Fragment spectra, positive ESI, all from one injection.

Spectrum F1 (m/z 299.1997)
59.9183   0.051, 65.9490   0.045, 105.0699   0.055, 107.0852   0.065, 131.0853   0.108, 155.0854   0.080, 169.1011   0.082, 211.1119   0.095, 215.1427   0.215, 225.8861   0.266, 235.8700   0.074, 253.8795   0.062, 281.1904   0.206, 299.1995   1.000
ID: The ion is C20H27O2+. Estimated probability 0.92. Elutes at 270 s.
Peak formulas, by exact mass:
  299.1995 precursor
  281.1904 C20H25O+
  215.1427 C15H19O+
  211.1119 C15H15O+
  169.1011 C13H13+
  155.0854 C12H11+
  131.0853 C10H11+
  107.0852 C8H11+
  105.0699 C8H9+
Candidates, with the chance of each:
  CC(C)(O)c1ccc2c(c1)CCC1C(C)(C(=O)O)CCCC21C as [M+H-H2O]+ (14%)
  CCC1CC2C3CCC4=CC(=O)CCC4=C3C=CC2(C)C1O as [M+H]+ (4%)
  Sikkimenoid B, C=C1CCC2C(C3C(C)C(=O)C4=C(C(=O)C(C)C4)C13)C2(C)C as [M+H]+ (3%)
  something else (79%)

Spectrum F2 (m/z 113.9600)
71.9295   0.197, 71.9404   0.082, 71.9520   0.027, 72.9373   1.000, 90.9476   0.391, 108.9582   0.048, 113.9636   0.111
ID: Reads as inorganic or metal-containing ion. Estimated probability 0.80. Elutes at 272 s.

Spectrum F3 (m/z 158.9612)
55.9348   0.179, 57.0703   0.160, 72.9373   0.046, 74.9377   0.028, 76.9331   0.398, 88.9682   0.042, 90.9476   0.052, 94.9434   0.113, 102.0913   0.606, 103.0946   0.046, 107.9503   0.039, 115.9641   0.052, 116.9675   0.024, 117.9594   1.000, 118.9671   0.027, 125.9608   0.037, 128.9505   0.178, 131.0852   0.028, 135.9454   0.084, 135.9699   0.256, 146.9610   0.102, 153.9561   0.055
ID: Reads as inorganic or metal-containing ion. Estimated probability 0.80. Elutes at 275 s.

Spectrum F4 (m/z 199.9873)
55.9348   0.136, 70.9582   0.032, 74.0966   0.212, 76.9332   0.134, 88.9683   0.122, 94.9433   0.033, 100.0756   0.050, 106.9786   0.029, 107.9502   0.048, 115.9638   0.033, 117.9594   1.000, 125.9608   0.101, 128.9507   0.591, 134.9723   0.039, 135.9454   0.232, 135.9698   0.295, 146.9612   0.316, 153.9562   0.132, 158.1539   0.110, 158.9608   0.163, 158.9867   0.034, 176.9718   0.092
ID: Reads as inorganic or metal-containing ion. Estimated probability 0.80. Elutes at 278 s.

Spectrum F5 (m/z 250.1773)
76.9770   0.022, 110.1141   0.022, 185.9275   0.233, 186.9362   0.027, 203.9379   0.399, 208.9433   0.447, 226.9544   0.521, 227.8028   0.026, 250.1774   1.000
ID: The ion is C13H25NNaO2+. Another ion of the same compound would help confirm this. Some main peaks are unassigned, so the spectrum may be mixed. Elutes at 281 s.

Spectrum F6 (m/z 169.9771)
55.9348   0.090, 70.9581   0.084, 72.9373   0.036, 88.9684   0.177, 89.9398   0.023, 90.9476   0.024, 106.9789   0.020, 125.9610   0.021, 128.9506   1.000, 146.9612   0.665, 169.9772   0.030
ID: Reads as inorganic or metal-containing ion. Estimated probability 0.80. Elutes at 282 s.

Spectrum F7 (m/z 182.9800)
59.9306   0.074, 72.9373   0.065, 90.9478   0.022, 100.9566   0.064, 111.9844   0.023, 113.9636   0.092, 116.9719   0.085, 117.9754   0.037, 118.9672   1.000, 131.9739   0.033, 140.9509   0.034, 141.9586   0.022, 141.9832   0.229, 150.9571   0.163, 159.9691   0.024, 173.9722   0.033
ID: Reads as inorganic or metal-containing ion. Estimated probability 0.80. Elutes at 284 s.

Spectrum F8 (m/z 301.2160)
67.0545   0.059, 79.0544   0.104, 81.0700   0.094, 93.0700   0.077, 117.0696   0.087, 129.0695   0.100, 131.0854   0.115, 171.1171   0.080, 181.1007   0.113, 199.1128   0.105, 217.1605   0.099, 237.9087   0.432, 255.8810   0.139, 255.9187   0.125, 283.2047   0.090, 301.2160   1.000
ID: Ion formula probably C20H29O2+. Elutes at 288 s.

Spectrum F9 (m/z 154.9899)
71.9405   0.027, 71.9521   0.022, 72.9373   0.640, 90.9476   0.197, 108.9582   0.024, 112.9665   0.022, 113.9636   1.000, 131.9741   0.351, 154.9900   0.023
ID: Reads as inorganic or metal-containing ion. Estimated probability 0.80. Elutes at 290 s.

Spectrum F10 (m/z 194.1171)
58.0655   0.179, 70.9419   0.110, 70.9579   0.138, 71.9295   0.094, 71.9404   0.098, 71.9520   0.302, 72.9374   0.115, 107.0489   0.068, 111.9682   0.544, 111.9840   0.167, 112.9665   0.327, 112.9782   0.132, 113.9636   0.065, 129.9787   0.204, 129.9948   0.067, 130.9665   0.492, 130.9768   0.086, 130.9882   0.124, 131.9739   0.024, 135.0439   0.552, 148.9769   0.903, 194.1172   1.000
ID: The ion is C11H16NO2+. Some main peaks are unassigned, so the spectrum may be mixed. Elutes at 292 s.

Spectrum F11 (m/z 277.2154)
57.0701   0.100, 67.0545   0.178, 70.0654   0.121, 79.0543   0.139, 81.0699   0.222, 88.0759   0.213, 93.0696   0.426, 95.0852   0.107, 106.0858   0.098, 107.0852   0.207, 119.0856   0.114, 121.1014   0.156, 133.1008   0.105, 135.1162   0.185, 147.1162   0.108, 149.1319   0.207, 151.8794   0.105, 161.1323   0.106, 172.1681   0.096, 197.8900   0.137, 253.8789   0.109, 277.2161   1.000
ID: Low-mass fragments fit 161.1323 C12H17+, 149.1319 C11H17+, 147.1162 C11H15+, 135.1162 C10H15+, 133.1008 C10H13+, 121.1014 C9H13+, 119.0856 C9H11+, 107.0852 C8H11+, 95.0852 C7H11+, 93.0696 C7H9+, 81.0699 C6H9+, 79.0543 C6H7+, 70.0654 C4H8N+, 67.0545 C5H7+, 57.0701 C4H9+. Possible markers: 70.0654 (proline immonium). Formula: undetermined. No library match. Elutes at 297 s.

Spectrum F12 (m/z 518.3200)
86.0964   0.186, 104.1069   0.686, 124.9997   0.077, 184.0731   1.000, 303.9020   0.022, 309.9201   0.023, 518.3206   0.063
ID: Low-mass fragments fit 104.1069 C5H14NO+, 86.0964 C5H12N+. Possible markers: 104.1069 (choline). Ranked ion formulas (unconfirmed): C24H50NNaO7P+ (74% of fragment height). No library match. Elutes at 297 s.

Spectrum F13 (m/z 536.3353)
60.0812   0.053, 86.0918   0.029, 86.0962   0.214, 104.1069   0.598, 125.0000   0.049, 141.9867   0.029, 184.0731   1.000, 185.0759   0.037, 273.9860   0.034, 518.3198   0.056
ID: A weak lead: LPC 18:2;O, C26H50NO8P, [M+H]+. Estimated probability 0.94. Elutes at 298 s.
Peak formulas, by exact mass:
  184.0731 C5H15NO4P+
  125.0000 C2H6O4P+
  104.1069 C5H14NO+
  86.0962 C5H12N+
  60.0812 C3H10N+

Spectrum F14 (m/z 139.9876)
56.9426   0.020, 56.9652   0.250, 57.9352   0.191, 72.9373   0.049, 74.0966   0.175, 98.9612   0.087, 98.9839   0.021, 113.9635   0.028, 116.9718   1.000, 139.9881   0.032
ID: Reads as inorganic or metal-containing ion. Estimated probability 0.80. Elutes at 301 s.

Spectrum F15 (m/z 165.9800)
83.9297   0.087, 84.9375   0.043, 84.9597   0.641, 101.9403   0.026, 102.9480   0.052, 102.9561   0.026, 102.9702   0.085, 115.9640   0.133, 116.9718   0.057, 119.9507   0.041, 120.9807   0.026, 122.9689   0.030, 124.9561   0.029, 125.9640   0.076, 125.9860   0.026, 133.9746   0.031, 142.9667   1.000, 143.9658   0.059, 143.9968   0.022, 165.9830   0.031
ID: Reads as inorganic or metal-containing ion. Estimated probability 0.80. Elutes at 302 s.

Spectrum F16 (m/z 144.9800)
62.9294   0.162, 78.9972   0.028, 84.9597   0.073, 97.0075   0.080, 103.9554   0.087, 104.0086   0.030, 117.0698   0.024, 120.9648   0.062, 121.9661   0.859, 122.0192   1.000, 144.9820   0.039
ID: Reads as inorganic or metal-containing ion. Estimated probability 0.80. Elutes at 305 s.

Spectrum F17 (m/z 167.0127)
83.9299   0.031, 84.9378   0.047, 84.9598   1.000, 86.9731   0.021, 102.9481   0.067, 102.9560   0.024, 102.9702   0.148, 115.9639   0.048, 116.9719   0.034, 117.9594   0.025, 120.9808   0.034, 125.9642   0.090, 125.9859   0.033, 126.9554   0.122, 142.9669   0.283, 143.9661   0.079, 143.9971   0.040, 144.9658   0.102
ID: Reads as inorganic or metal-containing ion. Estimated probability 0.80. Elutes at 309 s.

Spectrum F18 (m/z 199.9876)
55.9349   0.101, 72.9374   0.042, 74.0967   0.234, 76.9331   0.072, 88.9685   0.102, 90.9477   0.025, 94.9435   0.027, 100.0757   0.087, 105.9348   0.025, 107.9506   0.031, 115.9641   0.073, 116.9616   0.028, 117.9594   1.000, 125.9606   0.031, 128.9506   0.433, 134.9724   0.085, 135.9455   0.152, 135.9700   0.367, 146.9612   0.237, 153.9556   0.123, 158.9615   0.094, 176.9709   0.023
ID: Reads as inorganic or metal-containing ion. Estimated probability 0.80. Elutes at 312 s.

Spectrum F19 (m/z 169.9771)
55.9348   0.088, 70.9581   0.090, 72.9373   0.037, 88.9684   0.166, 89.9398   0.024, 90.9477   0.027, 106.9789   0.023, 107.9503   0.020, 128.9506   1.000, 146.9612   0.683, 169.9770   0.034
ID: Reads as inorganic or metal-containing ion. Estimated probability 0.80. Elutes at 316 s.

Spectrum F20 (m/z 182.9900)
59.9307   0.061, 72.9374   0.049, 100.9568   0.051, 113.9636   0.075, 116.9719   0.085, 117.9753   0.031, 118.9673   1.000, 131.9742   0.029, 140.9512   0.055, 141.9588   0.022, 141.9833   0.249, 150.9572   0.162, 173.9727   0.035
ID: Reads as inorganic or metal-containing ion. Estimated probability 0.80. Elutes at 318 s.

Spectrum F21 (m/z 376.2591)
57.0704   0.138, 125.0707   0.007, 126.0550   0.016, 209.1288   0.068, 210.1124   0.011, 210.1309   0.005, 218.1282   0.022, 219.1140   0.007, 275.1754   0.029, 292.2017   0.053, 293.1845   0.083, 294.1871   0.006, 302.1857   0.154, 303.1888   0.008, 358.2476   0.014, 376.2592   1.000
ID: [M+H]+ of C21H33N3O3, probably CC(C)(C)C(=O)Nc1cc(NC(=O)C(C)(C)C)cc(NC(=O)C(C)(C)C)c1. Class: Benzene and substituted derivatives. Estimated probability 0.75. Elutes at 319 s.
Peak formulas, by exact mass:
  376.2592 precursor
  358.2476 C21H32N3O2+
  302.1857 C17H24N3O2+
  292.2017 C16H26N3O2+ (piece *Nc1cc(NC(=O)C(C)(C)C)cc(NC(=O)C(C)(C)C)c1)
  275.1754 C16H23N2O2+ (piece *c1cc(NC(=O)C(C)(C)C)cc(NC(=O)C(C)(C)C)c1)
  218.1282 C12H16N3O+
  210.1124 C11H16NO3+
  209.1288 C11H17N2O2+
  126.0550 C6H8NO2+
  125.0707 C6H9N2O+
  57.0704 C4H9+ (piece *C(C)(C)C)
Candidates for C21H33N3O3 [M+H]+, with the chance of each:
  CC(C)(C)C(=O)Nc1cc(NC(=O)C(C)(C)C)cc(NC(=O)C(C)(C)C)c1 (75%)
  something else (25%)

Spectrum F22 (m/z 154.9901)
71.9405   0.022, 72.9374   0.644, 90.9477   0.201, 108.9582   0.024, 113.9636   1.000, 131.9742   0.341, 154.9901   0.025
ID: Reads as inorganic or metal-containing ion. Estimated probability 0.80. Elutes at 321 s.

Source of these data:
Organism: Mus musculus
Mass spectrometer: Q Exactive
Study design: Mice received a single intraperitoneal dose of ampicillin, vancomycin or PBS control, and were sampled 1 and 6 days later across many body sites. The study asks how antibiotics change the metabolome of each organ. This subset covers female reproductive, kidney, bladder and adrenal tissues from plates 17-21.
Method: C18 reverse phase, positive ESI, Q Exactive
Sex: female
Extract: methanol-water (1:1)
Material: uterine cervix
Study: ABX 3D Mouse Plates 17-21
Repository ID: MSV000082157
